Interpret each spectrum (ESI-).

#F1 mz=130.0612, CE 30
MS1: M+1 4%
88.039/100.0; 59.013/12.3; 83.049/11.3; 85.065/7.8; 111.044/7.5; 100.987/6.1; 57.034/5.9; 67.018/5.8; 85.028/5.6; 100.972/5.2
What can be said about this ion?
No formula scored well. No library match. RT = 10.4 min

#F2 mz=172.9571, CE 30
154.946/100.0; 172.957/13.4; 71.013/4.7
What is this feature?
Likely inorganic or metal-containing ion. Confidence 0.80. RT = 10.5 min

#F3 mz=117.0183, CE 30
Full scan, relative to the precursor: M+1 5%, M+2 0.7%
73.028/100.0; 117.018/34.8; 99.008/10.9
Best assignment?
Likely Succinic acid, O=C(O)CCC(=O)O (C4H6O4, [M-H]-). Confidence 0.72. RT = 10.6 min.
Possible structures for C4H6O4 [M-H]- (probability): 72% Succinic acid, O=C(O)CCC(=O)O | 28% not listed
Peak assignments: 117.018: C4H5O4- (precursor) | 99.008: C4H3O3- (H2O lost) | 73.028: C3H5O2- (CO2 lost)

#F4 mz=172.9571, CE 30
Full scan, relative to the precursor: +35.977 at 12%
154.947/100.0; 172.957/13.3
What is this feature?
Likely inorganic or metal-containing ion. Confidence 0.80. RT = 10.4 min

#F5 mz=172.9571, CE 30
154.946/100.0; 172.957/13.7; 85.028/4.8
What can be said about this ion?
Likely inorganic or metal-containing ion. Confidence 0.80. RT = 10.7 min

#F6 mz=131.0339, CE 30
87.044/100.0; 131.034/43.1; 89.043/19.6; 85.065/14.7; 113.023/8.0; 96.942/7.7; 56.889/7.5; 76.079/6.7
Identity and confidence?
Neutral losses: CO2 to 87.044. No formula scored well. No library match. The spectrum may be mixed. RT = 10.5 min

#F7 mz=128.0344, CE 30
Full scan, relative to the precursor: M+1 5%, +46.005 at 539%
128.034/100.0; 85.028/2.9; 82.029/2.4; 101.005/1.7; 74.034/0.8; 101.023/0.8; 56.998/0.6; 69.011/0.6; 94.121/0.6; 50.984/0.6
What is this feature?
Neutral losses: HCN to 101.023, HNCO to 85.028, CH2O2 to 82.029. No formula scored well. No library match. RT = 10.6 min

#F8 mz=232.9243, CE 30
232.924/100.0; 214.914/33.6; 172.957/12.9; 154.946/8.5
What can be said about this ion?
Likely inorganic or metal-containing ion. Confidence 0.80. RT = 10.4 min

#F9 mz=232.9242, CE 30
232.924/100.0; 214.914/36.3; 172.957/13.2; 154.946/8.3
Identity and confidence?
Likely inorganic or metal-containing ion. Confidence 0.80. RT = 10.5 min

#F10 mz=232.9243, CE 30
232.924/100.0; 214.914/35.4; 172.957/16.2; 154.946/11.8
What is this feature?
Likely inorganic or metal-containing ion. Confidence 0.80. RT = 10.7 min

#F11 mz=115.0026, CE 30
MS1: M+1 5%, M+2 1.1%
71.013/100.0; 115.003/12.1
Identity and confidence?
Neutral losses: CO2 to 71.013. No formula scored well. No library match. RT = 10.7 min

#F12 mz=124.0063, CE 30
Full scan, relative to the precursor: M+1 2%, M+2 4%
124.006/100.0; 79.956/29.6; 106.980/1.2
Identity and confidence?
Likely inorganic or metal-containing ion. Confidence 0.80. RT = 10.5 min

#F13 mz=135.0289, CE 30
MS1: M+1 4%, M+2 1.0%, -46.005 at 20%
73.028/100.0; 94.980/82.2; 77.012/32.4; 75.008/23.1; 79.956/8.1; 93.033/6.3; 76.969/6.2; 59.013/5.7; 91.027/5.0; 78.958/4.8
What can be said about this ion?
Ion formula C4H7O5-; adduct and structure open. Class: Organooxygen compounds. This scan alone may not settle the call. Confidence 0.96. RT = 10.7 min.
Peak assignments: 75.008: C2H3O3- (C2H4O2 lost) | 73.028: C3H5O2- (CH2O3 lost) | 59.013: C2H3O2- (C2H4O3 lost)

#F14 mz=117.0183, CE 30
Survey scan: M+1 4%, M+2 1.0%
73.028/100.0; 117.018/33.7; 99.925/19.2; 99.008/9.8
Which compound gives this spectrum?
Likely Succinic acid, O=C(O)CCC(=O)O (C4H6O4, [M-H]-). Confidence 0.72. RT = 10.5 min.
Possible structures for C4H6O4 [M-H]- (probability): 72% Succinic acid, O=C(O)CCC(=O)O | 28% not listed
Peak assignments: 117.018: C4H5O4- (precursor) | 99.008: C4H3O3- (H2O lost) | 73.028: C3H5O2- (CO2 lost)

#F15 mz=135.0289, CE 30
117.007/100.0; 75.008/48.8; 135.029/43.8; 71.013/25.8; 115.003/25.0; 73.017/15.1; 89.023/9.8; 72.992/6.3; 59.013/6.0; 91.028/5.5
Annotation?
Ion formula C4H7O5-; adduct and structure open. The spectrum may be mixed. RT = 10.7 min

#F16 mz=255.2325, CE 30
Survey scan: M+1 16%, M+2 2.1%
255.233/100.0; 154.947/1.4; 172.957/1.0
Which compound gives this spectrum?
Ion formula probably C16H31O2-. May be an in-source fragment. RT = 10.6 min

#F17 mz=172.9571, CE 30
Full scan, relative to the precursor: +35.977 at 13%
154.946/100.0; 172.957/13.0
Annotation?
Likely inorganic or metal-containing ion. Confidence 0.80. RT = 10.5 min

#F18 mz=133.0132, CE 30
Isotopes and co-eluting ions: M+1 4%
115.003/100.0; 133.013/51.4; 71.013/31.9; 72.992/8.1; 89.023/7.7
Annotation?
[M-H]- of C4H6O5; probably Malic acid, O=C(O)CC(O)C(=O)O or a near isomer. Confidence 0.82. RT = 10.7 min.
Possible structures for C4H6O5 [M-H]- (probability): 36% Malic acid, O=C(O)CC(O)C(=O)O | 9% 2,3-dihydroxy-4-oxobutanoic acid, O=CC(O)C(O)C(=O)O | 8% 2,4,4-trihydroxybut-3-enoic acid, O=C(O)C(O)C=C(O)O | 4% 3,4,4-trihydroxybut-2-enoic acid, O=C(O)C=C(O)C(O)O | 43% not listed
Peak assignments: 133.013: C4H5O5- (precursor) | 115.003: C4H3O4- (H2O lost) | 89.023: C3H5O3- (CO2 lost) | 72.992: C2HO3- (C2H4O2 lost) | 71.013: C3H3O2- (CH2O3 lost)

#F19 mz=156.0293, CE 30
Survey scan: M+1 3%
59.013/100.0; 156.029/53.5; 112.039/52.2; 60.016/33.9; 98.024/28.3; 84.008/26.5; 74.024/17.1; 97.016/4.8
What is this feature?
Ion C6H6NO4-, likely [M-H]- of C6H7NO4; structure open. Confidence 0.88. RT = 10.7 min.
Peak assignments: 156.029: C6H6NO4- (precursor) | 112.039: C5H6NO2- (CO2 lost) | 98.024: C4H4NO2- (C2H2O2 lost) | 84.008: C3H2NO2- (C3H4O2 lost) | 74.024: C2H4NO2- (C4H2O2 lost) | 59.013: C2H3O2- (C4H3NO2 lost)

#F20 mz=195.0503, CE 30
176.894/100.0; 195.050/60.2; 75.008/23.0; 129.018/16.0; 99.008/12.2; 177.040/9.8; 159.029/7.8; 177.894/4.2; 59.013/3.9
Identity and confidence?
Ion formula probably C6H11O7-. The call may need more than this one scan. The spectrum may be mixed. RT = 10.6 min

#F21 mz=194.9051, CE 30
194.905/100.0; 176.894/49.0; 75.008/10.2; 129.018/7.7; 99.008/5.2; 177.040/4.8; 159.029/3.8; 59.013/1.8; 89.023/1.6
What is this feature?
Likely inorganic or metal-containing ion. This scan alone may not settle the call. Confidence 0.78. RT = 10.7 min

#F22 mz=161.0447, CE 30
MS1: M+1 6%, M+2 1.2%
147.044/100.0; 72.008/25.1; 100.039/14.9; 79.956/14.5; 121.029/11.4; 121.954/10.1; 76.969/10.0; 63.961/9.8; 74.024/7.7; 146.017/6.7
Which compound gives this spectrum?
Ion formula C6H9O5-; adduct and structure open. This scan alone may not settle the call. Much of the strong signal is not assigned to this ion. RT = 10.7 min

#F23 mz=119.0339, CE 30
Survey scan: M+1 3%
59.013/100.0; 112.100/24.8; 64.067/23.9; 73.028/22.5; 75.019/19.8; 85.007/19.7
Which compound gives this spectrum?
The ion at 59.013 would be the monomer if this is a proton-bound dimer. Neutral losses: CH2O2 to 73.028, C2H4O2 to 59.013. No formula scored well. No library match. RT = 10.7 min

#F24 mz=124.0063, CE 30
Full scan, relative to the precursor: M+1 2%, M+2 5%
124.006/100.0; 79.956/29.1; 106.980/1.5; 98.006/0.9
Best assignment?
Likely inorganic or metal-containing ion. Confidence 0.80. RT = 10.7 min

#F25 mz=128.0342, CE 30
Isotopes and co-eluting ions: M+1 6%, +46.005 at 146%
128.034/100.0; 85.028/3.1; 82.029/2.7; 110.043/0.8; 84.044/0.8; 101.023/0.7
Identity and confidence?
Neutral losses: HCN to 101.023, HNCO to 85.028, CO2 to 84.044, CH2O2 to 82.029. No formula scored well. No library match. RT = 10.7 min

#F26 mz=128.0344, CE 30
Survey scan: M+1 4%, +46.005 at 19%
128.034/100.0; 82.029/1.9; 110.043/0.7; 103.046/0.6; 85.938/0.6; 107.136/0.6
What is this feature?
Ion formula C5H6NO3-; adduct and structure open. This scan alone may not settle the call. RT = 10.8 min

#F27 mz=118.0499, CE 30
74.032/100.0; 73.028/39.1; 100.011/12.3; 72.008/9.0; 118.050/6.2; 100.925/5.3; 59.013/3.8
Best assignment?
Neutral losses: CH3NO to 73.028. No formula scored well. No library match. The spectrum may be mixed. RT = 10.6 min

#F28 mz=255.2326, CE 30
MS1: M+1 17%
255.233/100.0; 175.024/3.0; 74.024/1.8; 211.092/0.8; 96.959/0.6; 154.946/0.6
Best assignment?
Ion formula C16H31O2-; adduct and structure open. May be an in-source fragment. RT = 10.7 min

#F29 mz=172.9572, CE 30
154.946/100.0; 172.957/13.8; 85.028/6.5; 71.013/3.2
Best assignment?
Likely inorganic or metal-containing ion. Confidence 0.80. RT = 10.6 min

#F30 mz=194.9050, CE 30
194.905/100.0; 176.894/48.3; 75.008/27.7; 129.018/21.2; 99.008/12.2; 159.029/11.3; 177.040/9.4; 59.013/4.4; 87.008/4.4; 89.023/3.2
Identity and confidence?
Likely inorganic or metal-containing ion. This scan alone may not settle the call. Confidence 0.78. The spectrum may be mixed. RT = 10.5 min

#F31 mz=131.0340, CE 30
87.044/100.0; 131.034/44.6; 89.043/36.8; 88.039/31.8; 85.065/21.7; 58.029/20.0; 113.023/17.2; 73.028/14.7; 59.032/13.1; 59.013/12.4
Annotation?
Neutral losses: CO2 to 87.044. No formula scored well. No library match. The spectrum may be mixed. RT = 10.6 min

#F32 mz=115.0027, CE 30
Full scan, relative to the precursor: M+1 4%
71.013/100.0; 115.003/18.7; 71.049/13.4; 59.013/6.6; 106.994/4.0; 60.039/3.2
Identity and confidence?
Neutral losses: CO2 to 71.013. No formula scored well. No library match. RT = 10.7 min

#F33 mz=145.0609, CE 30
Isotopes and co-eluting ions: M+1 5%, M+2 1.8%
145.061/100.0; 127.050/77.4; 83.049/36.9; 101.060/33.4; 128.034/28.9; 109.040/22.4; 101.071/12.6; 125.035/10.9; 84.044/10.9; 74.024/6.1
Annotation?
Likely Glutamine, NC(=O)CCC(N)C(=O)O (C5H10N2O3, [M-H]-). Class: Carboxylic acids and derivatives. Confidence 0.83. RT = 10.7 min.
Possible structures for C5H10N2O3 [M-H]- (probability): 83% Glutamine, NC(=O)CCC(N)C(=O)O | 17% not listed
Peak assignments: 145.061: C5H9N2O3- (precursor) | 128.034: C5H6NO3- (NH3 lost) | 127.050: C5H7N2O2- (H2O lost) | 109.040: C5H5N2O- (2 H2O lost) | 101.071: C4H9N2O- (CO2 lost) | 84.044: C4H6NO- (CH3NO2 lost) | 74.024: C2H4NO2- glycinate

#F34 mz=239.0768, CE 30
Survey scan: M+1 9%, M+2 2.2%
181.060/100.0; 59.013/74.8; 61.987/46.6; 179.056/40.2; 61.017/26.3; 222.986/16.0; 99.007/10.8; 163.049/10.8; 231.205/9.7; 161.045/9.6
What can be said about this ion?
Ion formula C8H15O8-; adduct and structure open. Much of the strong signal is not assigned to this ion. RT = 10.6 min

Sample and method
Organism or sample type: Mus musculus
Instrument: Thermo Q Exactive HF-X Orbitrap
Study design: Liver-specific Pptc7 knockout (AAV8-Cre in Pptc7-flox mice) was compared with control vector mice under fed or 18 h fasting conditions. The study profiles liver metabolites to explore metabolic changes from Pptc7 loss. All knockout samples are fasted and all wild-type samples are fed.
This injection: genotype: wild type; method: HILIC negative mode; treatment: fed (control); material: Liver; extract: acetonitrile/methanol/water 4/4/2
Title: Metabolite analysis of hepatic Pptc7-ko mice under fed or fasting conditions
